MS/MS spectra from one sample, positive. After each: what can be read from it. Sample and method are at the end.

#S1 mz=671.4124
671.4121  597 [C35H55N6O7+ precursor]
475.2858  41
474.2786  276
473.2754  999
377.2259  20
376.2225  92
360.1934  31
342.1791  22
296.1961  22
279.1697  70 [C15H23N2O3+]
245.1285  54 [C14H17N2O2+]
217.1336  62 [C13H17N2O+]
199.1446  21
195.1120  22
Annotation: Tentatively CC(C)CC(NC(=O)C(Cc1ccccc1)NC(=O)C1CCCN1C(=O)C1CCCN1C(=O)C(NC(=O)C(N)C(C)C)C(C)C)C(=O)O or a related isomer (C35H54N6O7, [M+H]+). Likely class: Polypeptides. It comes off at 3.5 min.
Candidates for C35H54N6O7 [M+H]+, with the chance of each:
- CC(C)CC(NC(=O)C(Cc1ccccc1)NC(=O)C1CCCN1C(=O)C1CCCN1C(=O)C(NC(=O)C(N)C(C)C)C(C)C)C(=O)O, p=58%
- CCC(C)C(NC(=O)C(Cc1ccccc1)NC(=O)C1CCCN1C(=O)C1CCCN1C(=O)C(NC(=O)C(N)C(C)C)C(C)C)C(=O)O (in silico), p=5%
- not listed, p=37%

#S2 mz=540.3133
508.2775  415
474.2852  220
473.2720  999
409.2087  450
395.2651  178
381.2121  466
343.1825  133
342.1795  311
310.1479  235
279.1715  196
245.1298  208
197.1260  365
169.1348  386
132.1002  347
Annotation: Small ions: 169.1348 C9H17N2O+. It comes off at 4.1 min.

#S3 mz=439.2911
439.2942  999 [C22H39N4O5+ precursor]
327.2035  75
324.2237  46 [C17H30N3O3+]
324.1951  44 [C21H26NO2+]
272.0350  45
230.1598  104
229.1543  251 [C11H21N2O3+]
229.1132  49
219.9011  51
211.1412  202
199.1143  50
183.1487  205 [C10H19N2O+]
121.0875  50
98.0594  98 [C5H8NO+]
Annotation: Ion C22H39N4O5+, likely [M+H]+ of C22H38N4O5; structure open. Likely class: Polypeptides. A better scan would help confirm this. It comes off at 2.9 min.

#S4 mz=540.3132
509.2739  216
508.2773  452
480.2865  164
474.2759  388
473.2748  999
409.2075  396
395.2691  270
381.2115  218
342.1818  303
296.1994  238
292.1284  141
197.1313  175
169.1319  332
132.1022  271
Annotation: Neutral losses: CH5N to 509.2739. It comes off at 4.1 min.

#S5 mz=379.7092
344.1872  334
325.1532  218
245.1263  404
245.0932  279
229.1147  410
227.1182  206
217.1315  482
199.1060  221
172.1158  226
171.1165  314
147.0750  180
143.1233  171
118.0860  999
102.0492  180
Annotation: Small ions: 118.0860 C5H12NO2+. It comes off at 3.2 min.

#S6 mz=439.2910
439.2932  999 [C22H39N4O5+ precursor]
326.2015  357
267.0789  177
253.0992  201
248.8938  186
230.1550  150 [C15H20NO+]
212.1467  153
211.1434  219 [C11H19N2O2+]
199.1046  174 [C4H15N4O5+]
183.1514  159
166.0528  261
137.0775  171
126.0526  285
111.0679  228
Annotation: Ion C22H39N4O5+, likely [M+H]+ of C22H38N4O5; structure open. Likely class: Polypeptides. A better scan would help confirm this. It comes off at 2.9 min.

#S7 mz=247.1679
207.1511  265
197.1681  70
189.1140  148 [C10H13N4+ (C2H6N2 lost)]
125.0872  421
124.0851  999 [C6H10N3+]
Annotation: Ion formula probably C12H19N6+. A better scan would help confirm this. It comes off at 6.7 min.

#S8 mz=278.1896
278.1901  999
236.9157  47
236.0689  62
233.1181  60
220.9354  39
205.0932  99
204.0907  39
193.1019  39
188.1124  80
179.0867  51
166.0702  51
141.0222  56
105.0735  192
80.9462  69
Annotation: Ion formula C20H24N+; adduct and structure open. A better scan would help confirm this. It comes off at 4.3 min.

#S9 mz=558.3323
558.3339  289
459.1776  62
386.2492  62
368.9662  60
361.1929  230
360.1928  999 [C19H26N3O4+]
360.1036  54
264.1440  59
263.1413  415 [C19H19O+]
244.8779  58
231.0972  71 [C9H15N2O5+]
176.1068  81 [C11H14NO+]
147.0776  127 [C5H11N2O3+]
132.9708  65
Annotation: Likely CC(C)C(N)C(=O)NC(C(=O)N1CCCC1C(=O)N1CCCC1C(=O)NC(Cc1ccccc1)C(=O)O)C(C)C or a close isomer (C29H43N5O6, [M+H]+). Likely class: Polypeptides. A better scan would help confirm this. It comes off at 3.0 min.
Candidates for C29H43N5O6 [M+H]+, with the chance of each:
- CC(C)C(N)C(=O)NC(C(=O)N1CCCC1C(=O)N1CCCC1C(=O)NC(Cc1ccccc1)C(=O)O)C(C)C, p=74%
- not listed, p=26%

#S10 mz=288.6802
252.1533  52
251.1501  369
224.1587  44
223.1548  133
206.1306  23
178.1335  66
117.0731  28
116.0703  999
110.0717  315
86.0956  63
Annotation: Small ions: 86.0956 C5H12N+. It comes off at 2.8 min.

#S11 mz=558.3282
558.3365  73
525.0294  33
452.2181  38
438.7125  50
415.1623  41 [C20H23N4O6+]
381.6792  48
361.2015  122 [C21H29O5+]
360.3896  30
360.1907  999 [C19H26N3O4+]
296.2092  32
264.1512  41 [C17H18N3+]
263.1418  447 [C19H19O+]
183.1108  41
126.0530  37
Annotation: Ion formula probably C29H44N5O6+. It comes off at 3.1 min.

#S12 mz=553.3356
553.3353  999 [C26H45N6O7+ precursor]
440.2617  67
422.2385  50
325.1884  104 [C15H25N4O4+]
309.1455  115 [C15H21N2O5+]
308.1623  97 [C15H22N3O4+]
267.1300  56
230.1564  83
229.1512  260
212.1033  266 [C9H14N3O3+]
199.0775  51
183.1469  78
168.0868  47
115.0840  50
Annotation: Ion C26H45N6O7+, likely [M+H]+ of C26H44N6O7; structure open. A better scan would help confirm this. It comes off at 2.8 min.

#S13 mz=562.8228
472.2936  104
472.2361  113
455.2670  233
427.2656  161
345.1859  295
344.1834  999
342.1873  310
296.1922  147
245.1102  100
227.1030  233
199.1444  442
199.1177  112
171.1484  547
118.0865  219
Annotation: Small ions: 118.0865 C5H12NO2+. It comes off at 3.6 min.

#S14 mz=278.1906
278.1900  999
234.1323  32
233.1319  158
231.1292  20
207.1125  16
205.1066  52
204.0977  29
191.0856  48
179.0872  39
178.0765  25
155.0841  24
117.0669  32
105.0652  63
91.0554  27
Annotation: Ion formula C20H24N+; adduct and structure open. A better scan would help confirm this. It comes off at 4.2 min.

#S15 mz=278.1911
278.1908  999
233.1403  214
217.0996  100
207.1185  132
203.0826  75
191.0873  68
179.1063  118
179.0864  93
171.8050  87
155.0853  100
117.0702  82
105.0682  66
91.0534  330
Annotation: Ion formula C20H24N+; adduct and structure open. It comes off at 4.3 min.

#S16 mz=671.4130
671.4161  528 [C35H55N6O7+ precursor]
475.2727  36
474.2794  210
473.2773  999 [C25H37N4O5+]
473.2046  44 [C23H29N4O7+]
377.2324  37
376.2211  118
360.1884  52
296.1948  26
279.1727  61 [C20H23O+]
245.1279  73 [C14H17N2O2+]
217.1325  80 [C13H17N2O+]
199.1445  24
171.1484  27
Annotation: Tentatively CC(C)CC(NC(=O)C(Cc1ccccc1)NC(=O)C1CCCN1C(=O)C1CCCN1C(=O)C(NC(=O)C(N)C(C)C)C(C)C)C(=O)O or a related isomer (C35H54N6O7, [M+H]+). Likely class: Polypeptides. It comes off at 3.6 min.
Candidates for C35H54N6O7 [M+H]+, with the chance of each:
- CC(C)CC(NC(=O)C(Cc1ccccc1)NC(=O)C1CCCN1C(=O)C1CCCN1C(=O)C(NC(=O)C(N)C(C)C)C(C)C)C(=O)O, p=58%
- CCC(C)C(NC(=O)C(Cc1ccccc1)NC(=O)C1CCCN1C(=O)C1CCCN1C(=O)C(NC(=O)C(N)C(C)C)C(C)C)C(=O)O (in silico), p=5%
- not listed, p=37%

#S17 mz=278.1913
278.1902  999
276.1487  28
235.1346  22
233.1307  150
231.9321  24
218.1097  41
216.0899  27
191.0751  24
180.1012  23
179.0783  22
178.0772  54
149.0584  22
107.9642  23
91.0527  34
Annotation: Ion formula C20H24N+; adduct and structure open. It comes off at 4.2 min.

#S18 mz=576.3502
576.3536  999 [C28H46N7O6+ precursor]
439.3027  79
392.2228  69
348.1619  69
327.2084  115
326.2097  192
251.1470  201
235.1302  74
223.1565  325
211.1441  397 [C11H19N2O2+]
187.1229  61 [C12H15N2+]
183.1518  210
179.1399  64 [C7H19N2O3+]
178.1414  57
Annotation: Ion C28H46N7O6+, likely [M+H]+ of C28H45N7O6; structure open. Likely class: Polypeptides. A better scan would help confirm this. It comes off at 2.8 min.
Candidates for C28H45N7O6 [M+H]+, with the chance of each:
- CC(C)CC(NC(=O)C1CCCN1C(=O)C(CC(C)C)NC(=O)C(N)Cc1cnc[nH]1)C(=O)N1CCCC1C(=O)O, p=30%
- CCC(C)C(NC(=O)C1CCCN1C(=O)C(NC(=O)C(N)Cc1cnc[nH]1)C(C)CC)C(=O)N1CCCC1C(=O)O (in silico), p=3%
- CCC(C)C(NC(=O)C(N)Cc1cnc[nH]1)C(=O)N1CCCC1C(=O)NC(CC(C)C)C(=O)N1CCCC1C(=O)O (in silico), p=3%
- not listed, p=64%

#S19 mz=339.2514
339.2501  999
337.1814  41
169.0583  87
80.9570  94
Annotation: Ion formula C18H36NaO4+; adduct and structure open. This ion alone may not settle the call. It comes off at 6.8 min.

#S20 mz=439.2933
439.2923  999 [C22H39N4O5+ precursor]
400.2307  205
377.1707  209
327.2110  346
326.2047  995 [C16H28N3O4+]
268.1120  232
230.8562  220
230.1611  254
229.1552  619 [C11H21N2O3+]
211.1491  315 [C16H19+]
195.0899  190 [C13H11N2+]
183.1509  270
165.0563  186
86.0899  198
Annotation: Ion C22H39N4O5+, likely [M+H]+ of C22H38N4O5; structure open. A better scan would help confirm this. It comes off at 2.8 min.

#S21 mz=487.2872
487.2905  999 [C26H39N4O5+ precursor]
471.1352  124
410.9935  154
288.9261  193
273.1552  223 [C11H21N4O4+]
257.1191  124
245.1642  127 [C15H21N2O+]
229.1333  253 [C14H17N2O+]
229.1118  121
217.1655  154 [C9H21N4O2+]
215.1399  537
215.1218  260
188.1465  178
116.0610  130
Annotation: Ion formula probably C26H39N4O5+. A better scan would help confirm this. It comes off at 3.7 min.

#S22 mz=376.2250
376.2250  999 [C20H30N3O4+ precursor]
358.2120  92 [C20H28N3O3+ (H2O lost)]
358.1120  87
356.2168  119
355.1967  99
282.1110  119
279.1718  117
245.1262  330 [C14H17N2O2+]
243.1153  97 [C19H15+]
229.1577  92 [C16H21O+]
226.1207  119 [C15H16NO+]
218.1398  109 [C10H20NO4+]
217.1319  263 [C13H17N2O+]
188.9729  97
Annotation: Ion C20H30N3O4+, likely [M+H]+ of C20H29N3O4; structure open. A better scan would help confirm this. It comes off at 2.9 min.

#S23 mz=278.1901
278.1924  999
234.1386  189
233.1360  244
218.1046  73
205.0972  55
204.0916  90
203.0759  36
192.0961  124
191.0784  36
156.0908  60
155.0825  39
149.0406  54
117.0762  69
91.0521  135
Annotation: Ion formula C20H24N+; adduct and structure open. A better scan would help confirm this. It comes off at 4.2 min.

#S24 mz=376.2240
376.2258  999 [C20H30N3O4+ precursor]
358.2254  47
358.1773  69
322.1779  52 [C16H24N3O4+ (C4H6 lost)]
280.1729  63
279.1651  120
279.1031  51
266.1358  42 [C14H20NO4+]
245.1315  114 [C19H17+]
229.1630  96
217.1389  330
183.0817  62 [C13H11O+]
169.0720  59
120.0826  100
Annotation: Ion C20H30N3O4+, likely [M+H]+ of C20H29N3O4; structure open. A better scan would help confirm this. It comes off at 3.0 min.
Candidates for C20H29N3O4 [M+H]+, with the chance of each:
- Phe-Pro-Ile, CCC(C)C(NC(=O)C1CCCN1C(=O)C(N)Cc1ccccc1)C(=O)O, p=27%
- Pro-Phe-Ile, CCC(C)C(NC(=O)C(Cc1ccccc1)NC(=O)C1CCCN1)C(=O)O, p=3%
- not listed, p=70%

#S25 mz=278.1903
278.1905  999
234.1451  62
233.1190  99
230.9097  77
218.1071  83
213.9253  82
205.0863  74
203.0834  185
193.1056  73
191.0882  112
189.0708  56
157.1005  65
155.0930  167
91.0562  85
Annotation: Ion formula C20H24N+; adduct and structure open. A better scan would help confirm this. It comes off at 4.3 min.

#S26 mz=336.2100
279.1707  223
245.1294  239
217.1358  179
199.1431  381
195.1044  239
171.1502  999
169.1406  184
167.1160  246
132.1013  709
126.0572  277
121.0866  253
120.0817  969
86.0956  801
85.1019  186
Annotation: Small ions: 86.0956 C5H12N+, 85.1019 C6H13+. It comes off at 3.6 min.

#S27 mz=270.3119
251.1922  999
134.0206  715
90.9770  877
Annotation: Ion formula probably C18H40N+. A better scan would help confirm this. It comes off at 6.8 min.

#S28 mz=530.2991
530.2955  727 [C27H40N5O6+ precursor]
519.9954  145
512.2878  148 [C27H38N5O5+ (H2O lost)]
376.2306  148 [C19H30N5O3+]
371.1937  138
344.0230  150
322.8351  143
310.1942  145 [C12H28N3O6+]
302.1463  249
288.1190  145
284.1447  178 [C21H18N+]
230.1547  368
229.1540  999 [C11H21N2O3+]
120.0834  302
Annotation: Tentatively CCC(C)C(NC(=O)C1CCCN1C(=O)CNC(=O)C1CCCN1C(=O)C(N)Cc1ccccc1)C(=O)O or a related isomer (C27H39N5O6, [M+H]+). Likely class: Polypeptides. A better scan would help confirm this. It comes off at 3.3 min.
Candidates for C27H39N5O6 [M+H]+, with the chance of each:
- CCC(C)C(NC(=O)C1CCCN1C(=O)CNC(=O)C1CCCN1C(=O)C(N)Cc1ccccc1)C(=O)O, p=33%
- CC(C)CC(NC(=O)C1CCCN1C(=O)CNC(=O)C1CCCN1C(=O)C(N)Cc1ccccc1)C(=O)O (in silico), p=7%
- CCC(C)C(NC(=O)C1CCCN1C(=O)C(Cc1ccccc1)NC(=O)C1CCCN1C(=O)CN)C(=O)O, p=3%
- not listed, p=57%

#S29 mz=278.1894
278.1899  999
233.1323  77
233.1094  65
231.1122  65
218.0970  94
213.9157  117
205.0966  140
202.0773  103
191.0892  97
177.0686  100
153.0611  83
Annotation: Ion formula probably C20H24N+. It comes off at 4.3 min.

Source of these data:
Organism or sample type: Staphylococcus aureus
MS platform: maXis
Study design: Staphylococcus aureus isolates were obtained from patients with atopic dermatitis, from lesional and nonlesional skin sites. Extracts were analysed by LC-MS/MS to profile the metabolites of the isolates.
Run details: clinical group: atopic dermatitis; material: bacterial isolate extract; extract: ethyl acetate/methanol 50/50, SPE Oasis HLB
Dataset: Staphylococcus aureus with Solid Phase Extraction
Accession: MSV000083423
